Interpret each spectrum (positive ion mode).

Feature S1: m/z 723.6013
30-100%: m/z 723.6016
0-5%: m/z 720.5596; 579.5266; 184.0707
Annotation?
Ion formula probably C39H84N2O7P+. Eluted at 575 s.

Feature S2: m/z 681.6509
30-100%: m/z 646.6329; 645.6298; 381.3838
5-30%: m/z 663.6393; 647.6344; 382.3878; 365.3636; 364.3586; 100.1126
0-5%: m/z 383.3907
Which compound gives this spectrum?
[M+H]+ of C42H84N2O4; a weak lead is CCCCCCC(O)CCCCCCCCCCC(=O)NCCCCCCNC(=O)CCCCCCCCCCC(O)CCCCCC or something close to it. Class: Fatty Acyls. Estimated probability 0.51. Eluted at 578 s.
Candidates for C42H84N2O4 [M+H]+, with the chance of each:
  51% CCCCCCC(O)CCCCCCCCCCC(=O)NCCCCCCNC(=O)CCCCCCCCCCC(O)CCCCCC
  4% CCCCCCCCC(O)CCCCCCCCC(=O)NCCCCCCNC(=O)CCCCCCCCC(O)CCCCCCCC
  45% other
Peak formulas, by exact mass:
  663.6393 C42H83N2O3+ (loss of H2O)
  645.6298 C42H81N2O2+ (loss of 2 H2O)
  381.3838 C24H49N2O+
  100.1126 C6H14N+

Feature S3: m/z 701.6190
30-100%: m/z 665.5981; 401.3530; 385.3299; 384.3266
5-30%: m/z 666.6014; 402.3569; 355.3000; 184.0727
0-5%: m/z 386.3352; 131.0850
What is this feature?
Ion formula probably C44H81N2O4+. Class: Fatty Acyls. Estimated probability 0.67. Eluted at 574 s.
Candidates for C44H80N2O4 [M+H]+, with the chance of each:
  28% CCCCCCC(O)CCCCCCCCCCC(=O)NCc1cccc(CNC(=O)CCCCCCCCCCC(O)CCCCCC)c1
  17% CCCCCCC(O)CCCCCCCCCCC(=O)NCc1ccc(CNC(=O)CCCCCCCCCCC(O)CCCCCC)cc1
  3% CCCCCCCC(O)CCCCCCCCCC(=O)NCc1cccc(CNC(=O)CCCCCCCCCC(O)CCCCCCC)c1
  52% other
Peak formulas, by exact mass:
  666.6014 C44H78N2O2+•
  665.5981 C44H77N2O2+ (loss of 2 H2O)
  401.3530 C26H45N2O+
  384.3266 C26H42NO+
  355.3000 C25H39O+
  131.0850 C10H11+

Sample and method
Source given for the study: food fermentation metagenome
MS platform: maXis
Preparation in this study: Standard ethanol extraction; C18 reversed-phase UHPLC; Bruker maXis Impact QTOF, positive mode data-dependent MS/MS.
Run details: beverage type: sparkling water; method: C18 UHPLC, positive mode, maXis Impact; material: sanpellegrino pompelmo; extract: ethanol
Data set: GFOP - Food - Beverage - plate28 beverage
